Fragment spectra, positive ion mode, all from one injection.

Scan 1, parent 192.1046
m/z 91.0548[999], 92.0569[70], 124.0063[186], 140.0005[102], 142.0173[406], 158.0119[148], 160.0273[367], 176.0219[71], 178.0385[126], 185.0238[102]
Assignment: Ion formula C8H18NO2S+; adduct and structure open. This scan alone may not settle the call. Some main peaks are unassigned, so the spectrum may be mixed. Elutes at 2.0 min.

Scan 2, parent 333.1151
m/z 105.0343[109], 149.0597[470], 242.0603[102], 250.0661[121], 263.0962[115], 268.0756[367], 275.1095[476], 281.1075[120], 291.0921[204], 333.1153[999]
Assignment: Likely metal adduct ion. Confidence 0.53. Elutes at 1.8 min.

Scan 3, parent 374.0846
m/z 130.0646[60] (C9H8N+), 172.0865[87], 179.1070[136] (C11H15O2+ (loss of C5H2NNaO6)), 197.1190[170], 197.1642[67], 198.0523[378] (C10H9NNaO2+ (loss of C6H8O6)), 200.0821[88], 216.0747[72], 243.0869[999] (C11H15O6+ (loss of C5H2NNaO2)), 244.0861[63]
Assignment: Likely formula C16H17NO8 ([M+Na]+, ion C16H17NNaO8+). Another ion of the same compound would help confirm this. Confidence 0.87. Elutes at 2.8 min.

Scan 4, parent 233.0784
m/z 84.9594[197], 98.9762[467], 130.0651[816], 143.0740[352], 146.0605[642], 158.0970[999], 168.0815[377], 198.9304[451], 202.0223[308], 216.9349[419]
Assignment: Likely inorganic or metal-containing ion. This scan alone may not settle the call. Confidence 0.77. Elutes at 2.5 min.

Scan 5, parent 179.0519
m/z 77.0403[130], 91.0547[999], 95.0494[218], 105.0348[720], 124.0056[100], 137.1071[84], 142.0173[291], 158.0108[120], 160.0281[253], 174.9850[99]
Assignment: Small ions: 95.0494 C6H7O+, 91.0547 C7H7+. Often a marker: 91.0547 (benzyl or tropylium); isomers are possible. No confident formula. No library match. Elutes at 1.8 min.

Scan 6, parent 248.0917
m/z 84.0452[192] (C4H6NO+ (loss of C9H8O3)), 85.0288[999] (C4H5O2+ (loss of C9H9NO2)), 86.0321[41], 91.0542[254] (C7H7+ (loss of C6H7NO4)), 130.0503[130] (C5H8NO3+ (loss of C8H6O)), 136.0751[93] (C8H10NO+ (loss of C5H4O3)), 144.1016[106], 160.0280[57], 187.0959[145], 246.1716[63]
Assignment: Likely formula C13H13NO4 ([M+H]+, ion C13H14NO4+). Confidence 0.73. Elutes at 1.8 min.

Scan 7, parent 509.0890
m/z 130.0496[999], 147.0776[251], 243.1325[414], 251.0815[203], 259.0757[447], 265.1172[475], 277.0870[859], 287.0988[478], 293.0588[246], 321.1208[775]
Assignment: Small ions: 130.0496 C5H8NO3+. No confident formula. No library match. Elutes at 2.0 min.

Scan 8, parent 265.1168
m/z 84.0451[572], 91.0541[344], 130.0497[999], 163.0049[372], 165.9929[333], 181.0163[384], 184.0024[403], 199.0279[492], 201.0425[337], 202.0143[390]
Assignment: Tentative composition C13H17N2O4+. This scan alone may not settle the call. Elutes at 2.1 min.

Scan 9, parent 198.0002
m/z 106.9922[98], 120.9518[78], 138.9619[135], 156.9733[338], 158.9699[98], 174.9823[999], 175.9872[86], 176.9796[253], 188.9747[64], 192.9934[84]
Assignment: Likely inorganic or metal-containing ion. Confidence 0.80. Elutes at 2.4 min.

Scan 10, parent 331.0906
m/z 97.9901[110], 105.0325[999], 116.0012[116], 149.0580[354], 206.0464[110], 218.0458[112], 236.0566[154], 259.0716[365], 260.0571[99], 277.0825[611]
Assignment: Probably not a sample metabolite as such: calcium adduct ion, CaC12H21NO7+. Confidence 0.54. Elutes at 1.6 min.

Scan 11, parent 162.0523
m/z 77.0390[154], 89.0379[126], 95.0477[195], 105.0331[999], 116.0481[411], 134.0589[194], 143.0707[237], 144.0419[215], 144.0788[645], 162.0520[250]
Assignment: Mass differences fit H2O to 144.0419, CH2O2 to 116.0481. Small ions: 77.0390 C6H5+. No confident formula. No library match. Elutes at 1.5 min.

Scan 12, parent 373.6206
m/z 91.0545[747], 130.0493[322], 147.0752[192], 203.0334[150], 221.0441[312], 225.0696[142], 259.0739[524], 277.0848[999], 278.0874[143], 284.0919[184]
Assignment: Small ions: 130.0493 C5H8NO3+, 91.0545 C7H7+. Often a marker: 91.0545 (benzyl or tropylium); isomers are possible. No confident formula. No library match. Elutes at 1.7 min.

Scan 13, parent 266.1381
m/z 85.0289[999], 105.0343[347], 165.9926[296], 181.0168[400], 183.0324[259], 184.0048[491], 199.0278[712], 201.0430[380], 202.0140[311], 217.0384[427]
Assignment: Tentative composition C14H20NO4+. Some main peaks are unassigned, so the spectrum may be mixed. Elutes at 2.2 min.

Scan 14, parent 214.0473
m/z 84.9609[163], 130.0650[999] (C9H8N+ (loss of CHNaO3)), 131.0681[94], 140.0038[76], 142.9864[83], 158.0136[81], 158.0596[62], 167.0415[281], 176.0249[73], 176.0486[75]
Assignment: Tentative composition C10H9NNaO3+. Confidence 0.66. Elutes at 2.5 min.
Possible structures for C10H9NO3 [M+Na]+ (probability): 2-(1H-indol-3-yl)ethaneperoxoic acid, O=C(Cc1c[nH]c2ccccc12)OO 0.38; 5-hydroxyindole-3-acetic acid, O=C(O)Cc1c[nH]c2ccc(O)cc12 0.05; other 0.57

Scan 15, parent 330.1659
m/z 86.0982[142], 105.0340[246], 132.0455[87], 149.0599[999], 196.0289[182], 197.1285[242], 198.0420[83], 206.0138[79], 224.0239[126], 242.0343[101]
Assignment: Tentative formulas, best first: C14H24N3O6+, score 0.10. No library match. Elutes at 1.2 min.

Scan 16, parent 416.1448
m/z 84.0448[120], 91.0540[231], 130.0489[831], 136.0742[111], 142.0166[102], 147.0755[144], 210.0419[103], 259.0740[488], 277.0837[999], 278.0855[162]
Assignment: Small ions: 91.0540 C7H7+, 84.0448 C4H6NO+. Often a marker: 91.0540 (benzyl or tropylium); isomers are possible. No confident formula. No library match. Elutes at 1.7 min.

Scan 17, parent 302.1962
m/z 81.0708[984] (C6H9+), 85.0294[319] (C4H5O2+), 97.0292[130] (C5H5O2+), 99.0808[999] (C6H11O+), 130.0644[198] (C9H8N+ (loss of C6H20O5)), 141.0189[192] (C6H5O4+ (loss of C9H23NO)), 144.1011[270] (C7H14NO2+ (loss of C8H14O3)), 161.0647[194], 243.1259[184], 302.1965[939] (precursor)
Assignment: Tentative composition C15H28NO5+. Confidence 0.55. Elutes at 2.7 min.

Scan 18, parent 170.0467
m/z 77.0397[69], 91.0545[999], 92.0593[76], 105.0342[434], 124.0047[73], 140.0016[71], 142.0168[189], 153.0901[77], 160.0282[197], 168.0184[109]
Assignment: Mass differences fit C2H4 to 142.0168. Small ions: 91.0545 C7H7+. Often a marker: 91.0545 (benzyl or tropylium); isomers are possible. No confident formula. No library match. Elutes at 1.7 min.

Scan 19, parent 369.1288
m/z 84.9611[59], 130.0651[999] (C9H8N+), 131.0687[110], 133.0872[58], 144.9809[61], 162.9912[68], 170.9963[74], 176.0712[661] (C10H10NO2+ (loss of C6H11NO6)), 177.0731[74], 189.0061[83]
Assignment: Likely formula C16H17NO8 ([M+NH4]+, ion C16H21N2O8+). This scan alone may not settle the call. Confidence 0.73. Elutes at 2.8 min.
Possible structures for C16H17NO8 [M+NH4]+ (probability): Indolylacetylglucuronide, O=C(Cc1c[nH]c2ccccc12)OC1OC(C(=O)O)C(O)C(O)C1O 0.09; O=C(O)Cc1cn(C2OC(C(=O)O)C(O)C(O)C2O)c2ccccc12 (in silico) 0.03; other 0.88

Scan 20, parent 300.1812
m/z 85.0286[142] (C4H5O2+), 97.0668[41], 113.0952[63], 130.0647[999] (C9H8N+ (loss of C6H18O5)), 141.0908[60] (C8H13O2+ (loss of C7H13NO3)), 147.0783[42], 195.0915[47], 215.0509[50], 232.1191[61] (C10H18NO5+ (loss of C5H8)), 300.1823[133] (precursor)
Assignment: Tentative composition C15H26NO5+. This scan alone may not settle the call. Confidence 0.83. Elutes at 2.5 min.

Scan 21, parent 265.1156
m/z 83.0604[27], 84.0442[356] (C4H6NO+ (loss of C7H12NNaO3)), 91.0538[384] (C7H7+ (loss of C4H11N2NaO4)), 92.0573[34], 101.0707[22], 129.0651[51] (C5H9N2O2+ (loss of C6H9NaO2)), 130.0486[999] (C3H9NNaO3+ (loss of C8H9NO)), 131.0516[55], 136.0741[123] (C6H11NNaO+ (loss of C5H7NO3)), 147.0749[69]
Assignment: Tentative composition C11H18N2NaO4+. Another ion of the same compound would help confirm this. Confidence 0.69. Elutes at 1.6 min.

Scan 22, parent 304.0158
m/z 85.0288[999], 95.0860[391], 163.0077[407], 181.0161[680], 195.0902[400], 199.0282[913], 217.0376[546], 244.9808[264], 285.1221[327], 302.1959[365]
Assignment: Small ions: 95.0860 C7H11+, 85.0288 C4H5O2+. No confident formula. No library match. Elutes at 2.2 min.

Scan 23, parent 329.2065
m/z 103.0379[86], 140.1083[92], 149.0592[168] (C9H9O2+ (loss of C7H20N2O3)), 162.1131[129] (C7H16NO3+ (loss of C9H13NO2)), 168.1023[999] (C9H14NO2+ (loss of C7H15NO3)), 181.0164[149], 186.1128[85] (C9H16NO3+ (loss of C7H13NO2)), 199.0280[221], 217.0373[130], 329.2070[154] (precursor)
Assignment: Likely formula C16H28N2O5 ([M+H]+, ion C16H29N2O5+). Confidence 0.78. Elutes at 2.3 min.
Possible structures for C16H28N2O5 [M+H]+ (probability): C[N+](C)(C)CC(CC(=O)[O-])OC(=O)CCC(=O)N1CCCCC1 (in silico) 0.17; other 0.83

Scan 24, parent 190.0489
m/z 89.0387[54] (C7H5+ (loss of C3H3NO3)), 105.0337[36], 116.0493[192] (C8H6N+ (loss of C2H2O3)), 118.0644[102] (C8H8N+ (loss of C2O3)), 119.0494[25], 144.0440[221] (C9H6NO+ (loss of CH2O2)), 145.0474[29], 146.0593[418] (C9H8NO+ (loss of CO2)), 162.0545[999] (C9H8NO2+ (loss of CO)), 163.0573[107]
Assignment: Likely Kynurenic acid, O=C(O)c1cc(=O)c2ccccc2[nH]1 (C10H7NO3, [M+H]+). Confidence 0.76. Elutes at 1.4 min.
Possible structures for C10H7NO3 [M+H]+ (probability): Kynurenic acid, O=C(O)c1cc(=O)c2ccccc2[nH]1 0.76; 8-hydroxy-2-quinolinecarboxylic acid, O=C(O)c1ccc2cccc(O)c2n1 0.05; other 0.19

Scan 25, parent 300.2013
m/z 85.0286[149] (C4H5O2+), 89.0595[999] (C4H9O2+), 91.0547[174] (C7H7+), 133.0862[696] (C6H13O3+ (loss of C6H17NO4)), 169.0434[218], 177.1101[209], 185.0396[139], 197.0372[225], 215.0481[330], 283.1734[176]
Assignment: Tentatively Hexaethylene glycol, OCCOCCOCCOCCOCCOCCO (C12H26O7, [M+NH4]+). Confidence 0.56. Elutes at 2.0 min.
Possible structures for C12H26O7 [M+NH4]+ (probability): Hexaethylene glycol, OCCOCCOCCOCCOCCOCCO 0.56; other 0.44

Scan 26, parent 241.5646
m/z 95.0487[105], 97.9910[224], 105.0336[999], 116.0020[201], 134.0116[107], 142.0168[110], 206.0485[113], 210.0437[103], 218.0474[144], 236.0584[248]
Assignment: No confident formula. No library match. Elutes at 1.7 min.

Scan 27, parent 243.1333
m/z 84.0445[558] (C4H6NO+ (loss of C7H13NO3)), 85.0287[337] (C4H5O2+ (loss of C7H14N2O2)), 91.0544[129] (C7H7+ (loss of C4H12N2O4)), 130.0496[999] (C5H8NO3+ (loss of C6H11NO)), 142.0169[211], 147.0770[115] (C5H11N2O3+ (loss of C6H8O)), 160.0285[186], 184.0023[85], 199.0267[95], 217.0389[91]
Assignment: Tentative composition C11H19N2O4+. Likely class: Carboxylic acids and derivatives. This scan alone may not settle the call. Confidence 0.73. Elutes at 2.0 min.

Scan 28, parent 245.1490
m/z 84.0451[529] (C4H6NO+ (loss of C7H15NO3)), 91.0536[108] (C7H7+ (loss of C4H14N2O4)), 101.0716[107] (C4H9N2O+ (loss of C7H12O3)), 130.0505[999] (C5H8NO3+ from *C(CCC(N)=O)C(=O)O), 131.0491[88] (C9H7O+ (loss of C2H14N2O3)), 133.0990[95], 147.0768[220] (C5H11N2O3+ from *NC(CCC(N)=O)C(=O)O), 161.0960[84], 201.0448[86], 234.9526[106]
Assignment: Likely hexanoylglutamine, CCCCCC(=O)NC(CCC(N)=O)C(=O)O (C11H20N2O4, [M+H]+). Confidence 0.74. Elutes at 2.7 min.
Possible structures for C11H20N2O4 [M+H]+ (probability): hexanoylglutamine, CCCCCC(=O)NC(CCC(N)=O)C(=O)O 0.74; other 0.26

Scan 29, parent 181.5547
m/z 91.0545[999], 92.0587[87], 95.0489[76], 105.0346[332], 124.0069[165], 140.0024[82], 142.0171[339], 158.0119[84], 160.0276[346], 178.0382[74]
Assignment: No confident formula. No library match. Elutes at 1.8 min.

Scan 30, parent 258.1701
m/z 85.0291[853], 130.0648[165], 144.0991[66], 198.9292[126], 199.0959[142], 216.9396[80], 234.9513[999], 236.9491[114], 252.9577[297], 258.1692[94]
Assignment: Ion formula C13H24NO4+; adduct and structure open. Some main peaks are unassigned, so the spectrum may be mixed. Elutes at 2.5 min.

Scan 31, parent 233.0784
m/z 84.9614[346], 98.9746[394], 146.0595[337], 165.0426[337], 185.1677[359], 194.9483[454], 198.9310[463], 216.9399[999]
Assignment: Likely inorganic or metal-containing ion. This scan alone may not settle the call. Confidence 0.76. Elutes at 1.2 min.

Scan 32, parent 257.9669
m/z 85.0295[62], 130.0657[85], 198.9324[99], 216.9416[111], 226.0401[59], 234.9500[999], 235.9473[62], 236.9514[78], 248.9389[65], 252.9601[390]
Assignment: Likely inorganic or metal-containing ion. Confidence 0.80. Elutes at 2.3 min.

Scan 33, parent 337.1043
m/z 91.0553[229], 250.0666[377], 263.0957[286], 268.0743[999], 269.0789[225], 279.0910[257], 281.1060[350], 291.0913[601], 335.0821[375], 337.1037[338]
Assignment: Ion formula C18H18NaO5+; adduct and structure open. Another ion of the same compound would help confirm this. Some main peaks are unassigned, so the spectrum may be mixed. Elutes at 1.7 min.

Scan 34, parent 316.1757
m/z 85.0289[222] (C4H5O2+), 105.0335[307] (C7H5O+), 109.0643[124] (C7H9O+), 137.0589[230] (C8H9O2+ (loss of C7H17NO4)), 149.0588[999] (C9H9O2+ (loss of C6H17NO4)), 216.1246[183], 233.0344[131], 250.9360[108], 269.0272[126], 316.1732[125] (precursor)
Assignment: Ion formula C15H26NO6+; adduct and structure open. This scan alone may not settle the call. Confidence 0.95. Elutes at 1.3 min.

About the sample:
Organism or sample type: Homo sapiens
Mass spectrometer: impact
Preparation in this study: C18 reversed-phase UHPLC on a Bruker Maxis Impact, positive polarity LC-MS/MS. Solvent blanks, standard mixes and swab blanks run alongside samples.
Sample: method: C18 RP-UHPLC, positive mode, Bruker Maxis Impact; material: Urine; clinical group: non-type 1 diabetes
Title: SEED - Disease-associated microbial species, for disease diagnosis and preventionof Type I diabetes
